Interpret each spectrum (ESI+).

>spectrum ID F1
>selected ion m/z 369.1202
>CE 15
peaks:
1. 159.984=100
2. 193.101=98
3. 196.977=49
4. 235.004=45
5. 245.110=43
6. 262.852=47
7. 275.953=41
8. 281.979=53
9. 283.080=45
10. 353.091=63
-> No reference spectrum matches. No confident formula. It comes off at 3.3 min.

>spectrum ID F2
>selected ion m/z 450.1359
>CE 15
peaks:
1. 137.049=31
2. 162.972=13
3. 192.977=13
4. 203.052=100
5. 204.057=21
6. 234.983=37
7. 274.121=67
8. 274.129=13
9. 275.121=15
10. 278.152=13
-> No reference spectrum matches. No confident formula. It comes off at 3.5 min.

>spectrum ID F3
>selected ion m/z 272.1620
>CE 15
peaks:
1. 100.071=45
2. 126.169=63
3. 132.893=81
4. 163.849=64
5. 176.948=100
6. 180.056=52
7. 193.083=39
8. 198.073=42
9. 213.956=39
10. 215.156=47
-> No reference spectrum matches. No confident formula. It comes off at 3.5 min.

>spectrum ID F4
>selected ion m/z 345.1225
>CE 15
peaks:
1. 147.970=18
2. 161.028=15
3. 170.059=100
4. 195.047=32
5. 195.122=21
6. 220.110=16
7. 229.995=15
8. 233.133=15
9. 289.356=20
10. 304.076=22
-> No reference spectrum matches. Candidate ion formulas, none certain: C13H21N4O5S+ 0.09. It comes off at 3.6 min.

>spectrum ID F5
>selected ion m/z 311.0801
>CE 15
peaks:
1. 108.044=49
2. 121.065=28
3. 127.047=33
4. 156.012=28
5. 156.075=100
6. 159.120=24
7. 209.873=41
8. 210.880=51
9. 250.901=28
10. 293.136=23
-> Tentative composition C12H15N4O4S+. Some main peaks are unassigned, so the spectrum may be mixed. The spectrum may be mixed. It comes off at 3.7 min.

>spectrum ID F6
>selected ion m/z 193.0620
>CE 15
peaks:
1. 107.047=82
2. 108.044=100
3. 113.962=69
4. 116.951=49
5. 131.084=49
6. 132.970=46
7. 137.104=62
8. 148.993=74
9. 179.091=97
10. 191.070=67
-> Tentative composition C12H10NaO+. Another ion of the same compound would help confirm this. Some main peaks are unassigned, so the spectrum may be mixed. It comes off at 3.7 min.

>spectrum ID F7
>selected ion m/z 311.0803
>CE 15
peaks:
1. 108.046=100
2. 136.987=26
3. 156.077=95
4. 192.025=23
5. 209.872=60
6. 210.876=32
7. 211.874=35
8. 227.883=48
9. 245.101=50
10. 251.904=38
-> [M+H]+ of C12H14N4O4S; best candidate, uncertain: Sulfadimethoxine, COc1cc(NS(=O)(=O)c2ccc(N)cc2)nc(OC)n1. It comes off at 4.0 min.

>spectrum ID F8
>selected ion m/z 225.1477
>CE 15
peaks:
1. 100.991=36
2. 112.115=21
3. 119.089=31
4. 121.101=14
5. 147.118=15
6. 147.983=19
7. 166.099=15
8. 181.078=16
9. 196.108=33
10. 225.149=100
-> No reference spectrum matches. No confident formula. By mass alone: 147.118 C11H15+, 121.101 C9H13+. It comes off at 4.0 min.

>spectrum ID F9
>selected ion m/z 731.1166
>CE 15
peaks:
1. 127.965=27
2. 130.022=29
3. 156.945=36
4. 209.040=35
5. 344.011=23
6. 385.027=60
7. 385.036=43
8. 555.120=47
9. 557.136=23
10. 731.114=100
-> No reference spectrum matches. No confident formula. It comes off at 4.3 min.

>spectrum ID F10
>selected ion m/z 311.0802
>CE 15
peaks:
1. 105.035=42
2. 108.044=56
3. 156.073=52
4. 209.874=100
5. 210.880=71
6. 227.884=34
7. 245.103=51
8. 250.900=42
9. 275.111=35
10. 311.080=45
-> Tentative composition C12H15N4O4S+. Some main peaks are unassigned, so the spectrum may be mixed. It comes off at 5.1 min.

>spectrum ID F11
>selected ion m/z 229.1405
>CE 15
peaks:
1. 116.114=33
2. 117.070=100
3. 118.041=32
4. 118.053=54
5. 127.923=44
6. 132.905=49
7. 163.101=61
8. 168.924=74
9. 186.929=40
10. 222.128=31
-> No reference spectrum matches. No confident formula. It comes off at 5.2 min.

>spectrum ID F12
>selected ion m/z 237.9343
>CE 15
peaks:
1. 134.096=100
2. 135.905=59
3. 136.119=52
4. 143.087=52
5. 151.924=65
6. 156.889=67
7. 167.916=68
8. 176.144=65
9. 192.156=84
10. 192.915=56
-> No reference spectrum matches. No confident formula. The spectrum may be mixed. It comes off at 5.3 min.

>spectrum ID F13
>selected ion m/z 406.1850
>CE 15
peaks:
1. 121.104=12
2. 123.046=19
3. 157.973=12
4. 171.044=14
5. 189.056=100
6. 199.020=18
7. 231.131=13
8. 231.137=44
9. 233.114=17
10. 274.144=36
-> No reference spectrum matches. No confident formula. Losses from the precursor: C5H8O4 to 274.144. It comes off at 5.5 min.

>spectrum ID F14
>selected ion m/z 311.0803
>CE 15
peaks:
1. 105.031=32 "C2H5N2O3+"
2. 105.067=56 "C3H9N2O2+"
3. 149.128=37
4. 154.060=36
5. 156.077=100 "C6H10N3O2+ loss of C6H5NO2S"
6. 173.056=56 "C6H9N2O4+ loss of C6H6N2S"
7. 174.137=41
8. 209.875=48
9. 210.876=57
10. 227.884=37
-> [M+H]+ of C12H14N4O4S; best candidate, uncertain: Sulfadimethoxine, COc1cc(NS(=O)(=O)c2ccc(N)cc2)nc(OC)n1. It comes off at 5.6 min.
Ranked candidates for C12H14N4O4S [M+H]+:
  Sulfadimethoxine, COc1cc(NS(=O)(=O)c2ccc(N)cc2)nc(OC)n1 (58%)
  Sulfadoxine, COc1ncnc(NS(=O)(=O)c2ccc(N)cc2)c1OC (7%)
  something else (35%)

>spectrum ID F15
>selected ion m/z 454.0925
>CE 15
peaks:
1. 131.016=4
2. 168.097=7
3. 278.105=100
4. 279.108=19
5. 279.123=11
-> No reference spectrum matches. Candidate ion formulas, none certain: C18H20N3O9S+ 0.11. It comes off at 6.0 min.

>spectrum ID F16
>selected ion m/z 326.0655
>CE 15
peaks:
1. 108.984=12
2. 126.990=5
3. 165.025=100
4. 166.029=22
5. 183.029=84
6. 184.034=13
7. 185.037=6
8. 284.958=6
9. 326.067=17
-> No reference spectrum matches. Candidate ion formulas, none certain: C9H16N3O8S+ 0.16. It comes off at 6.4 min.

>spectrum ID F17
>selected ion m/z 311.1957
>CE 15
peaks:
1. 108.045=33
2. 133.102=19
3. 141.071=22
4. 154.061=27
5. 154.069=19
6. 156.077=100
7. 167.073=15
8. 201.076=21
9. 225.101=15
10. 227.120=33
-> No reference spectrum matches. No confident formula. By mass alone: 133.102 C10H13+. The spectrum may be mixed. It comes off at 6.8 min.

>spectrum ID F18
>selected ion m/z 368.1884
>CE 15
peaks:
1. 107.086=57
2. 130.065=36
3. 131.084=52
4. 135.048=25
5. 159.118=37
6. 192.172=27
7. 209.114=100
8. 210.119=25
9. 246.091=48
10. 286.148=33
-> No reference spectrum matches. No confident formula. By mass alone: 159.118 C12H15+, 107.086 C8H11+. It comes off at 7.0 min.

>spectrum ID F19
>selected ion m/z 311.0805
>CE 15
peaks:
1. 108.043=100 "C6H6NO+"
2. 119.088=35
3. 155.063=24 "C7H11N2S+ loss of C5H4N2O4"
4. 156.075=40
5. 156.080=36 "C11H10N+ loss of CH5N3O4S"
6. 157.080=28
7. 173.060=18
8. 218.022=21 "C6H8N3O4S+ (*S(=O)(=O)Nc1cc(OC)nc(OC)n1)"
9. 218.026=22 "C11H8NO2S+ loss of CH7N3O2"
10. 311.084=38 "C12H15N4O4S+ precursor"
-> [M+H]+ of C12H14N4O4S, probably Sulfadimethoxine, COc1cc(NS(=O)(=O)c2ccc(N)cc2)nc(OC)n1. A better scan would help confirm this. It comes off at 7.1 min.
Ranked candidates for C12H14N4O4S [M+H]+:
  Sulfadimethoxine, COc1cc(NS(=O)(=O)c2ccc(N)cc2)nc(OC)n1 (70%)
  sulphamoprine, COc1cc(OC)nc(NS(=O)(=O)c2ccc(N)cc2)n1 (16%)
  Sulfadoxine, COc1ncnc(NS(=O)(=O)c2ccc(N)cc2)c1OC (3%)
  something else (11%)

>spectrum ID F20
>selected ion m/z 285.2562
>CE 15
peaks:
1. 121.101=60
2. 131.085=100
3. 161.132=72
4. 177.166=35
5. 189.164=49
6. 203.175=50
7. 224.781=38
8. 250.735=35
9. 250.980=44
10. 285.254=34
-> The ion is C21H33+. A better scan would help confirm this. Some main peaks are unassigned, so the spectrum may be mixed. It comes off at 7.2 min.

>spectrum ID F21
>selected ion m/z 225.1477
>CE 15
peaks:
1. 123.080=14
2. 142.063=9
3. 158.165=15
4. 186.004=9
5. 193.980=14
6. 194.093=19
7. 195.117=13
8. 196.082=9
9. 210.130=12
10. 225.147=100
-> Tentative composition C13H21O3+. The call may need more than this one scan. It comes off at 7.2 min.

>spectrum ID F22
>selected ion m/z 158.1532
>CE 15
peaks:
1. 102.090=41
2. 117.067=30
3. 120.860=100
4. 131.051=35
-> Tentative composition C9H20NO+. A better scan would help confirm this. Some main peaks are unassigned, so the spectrum may be mixed. It comes off at 7.3 min.

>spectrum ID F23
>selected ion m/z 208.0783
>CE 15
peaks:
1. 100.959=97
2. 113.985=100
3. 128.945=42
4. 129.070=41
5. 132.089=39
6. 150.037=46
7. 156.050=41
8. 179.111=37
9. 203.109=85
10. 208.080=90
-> The ion is C11H14NOS+. A better scan would help confirm this. Some main peaks are unassigned, so the spectrum may be mixed. It comes off at 7.3 min.

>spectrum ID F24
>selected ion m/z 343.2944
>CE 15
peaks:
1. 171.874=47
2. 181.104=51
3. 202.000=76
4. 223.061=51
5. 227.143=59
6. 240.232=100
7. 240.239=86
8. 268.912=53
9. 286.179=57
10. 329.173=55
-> Tentative composition C19H39N2O3+. A better scan would help confirm this. Some main peaks are unassigned, so the spectrum may be mixed. It comes off at 7.4 min.

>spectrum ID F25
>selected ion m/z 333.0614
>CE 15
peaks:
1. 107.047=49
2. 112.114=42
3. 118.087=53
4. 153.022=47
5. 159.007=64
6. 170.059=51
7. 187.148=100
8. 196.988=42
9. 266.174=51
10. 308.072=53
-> The ion is C12H14N4NaO4S+. Another ion of the same compound would help confirm this. It comes off at 7.4 min.

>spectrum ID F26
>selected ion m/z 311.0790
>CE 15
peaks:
1. 108.045=53 "C6H6NO+"
2. 125.017=8 "C5H5N2S+ loss of C7H10N2O4"
3. 154.061=25 "C6H8N3O2+ loss of C6H7NO2S"
4. 156.077=100 "C6H10N3O2+ loss of C6H5NO2S"
5. 173.058=17
6. 218.022=15
7. 245.102=10 "C12H13N4O2+ loss of H2O2S"
8. 247.120=10 "C12H15N4O2+ loss of O2S"
9. 296.301=9
10. 311.078=16 "C12H15N4O4S+ precursor"
-> Likely Sulfadimethoxine, COc1cc(NS(=O)(=O)c2ccc(N)cc2)nc(OC)n1 or a close isomer (C12H14N4O4S, [M+H]+). Likely class: Benzene and substituted derivatives. It comes off at 8.0 min.
Ranked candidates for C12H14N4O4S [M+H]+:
  Sulfadimethoxine, COc1cc(NS(=O)(=O)c2ccc(N)cc2)nc(OC)n1 (50%)
  Sulfadoxine, COc1ncnc(NS(=O)(=O)c2ccc(N)cc2)c1OC (10%)
  sulphamoprine, COc1cc(OC)nc(NS(=O)(=O)c2ccc(N)cc2)n1 (6%)
  something else (34%)

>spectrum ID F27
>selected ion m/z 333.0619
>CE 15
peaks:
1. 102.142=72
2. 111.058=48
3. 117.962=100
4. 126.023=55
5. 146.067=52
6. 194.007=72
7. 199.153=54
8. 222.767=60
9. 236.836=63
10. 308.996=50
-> The ion is C12H14N4NaO4S+. Another ion of the same compound would help confirm this. Some main peaks are unassigned, so the spectrum may be mixed. It comes off at 8.0 min.

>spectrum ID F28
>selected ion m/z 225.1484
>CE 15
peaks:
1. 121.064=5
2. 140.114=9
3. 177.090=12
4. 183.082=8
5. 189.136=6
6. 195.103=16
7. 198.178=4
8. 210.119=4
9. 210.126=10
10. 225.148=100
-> Tentative composition C13H21O3+. The call may need more than this one scan. It comes off at 8.6 min.

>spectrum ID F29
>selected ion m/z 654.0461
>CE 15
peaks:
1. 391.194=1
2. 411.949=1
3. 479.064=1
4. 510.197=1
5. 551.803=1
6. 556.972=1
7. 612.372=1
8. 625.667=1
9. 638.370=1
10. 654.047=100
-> Reads as multiply charged ion. Another ion of the same compound would help confirm this. The spectrum may be mixed. It comes off at 8.7 min.

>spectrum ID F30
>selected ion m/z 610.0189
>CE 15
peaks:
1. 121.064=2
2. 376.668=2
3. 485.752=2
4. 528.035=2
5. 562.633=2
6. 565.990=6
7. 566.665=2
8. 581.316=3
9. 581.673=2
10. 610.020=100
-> Reads as multiply charged ion. Another ion of the same compound would help confirm this. The spectrum may be mixed. It comes off at 8.7 min.

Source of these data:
Instrument: Waters SYNAPT G2-S
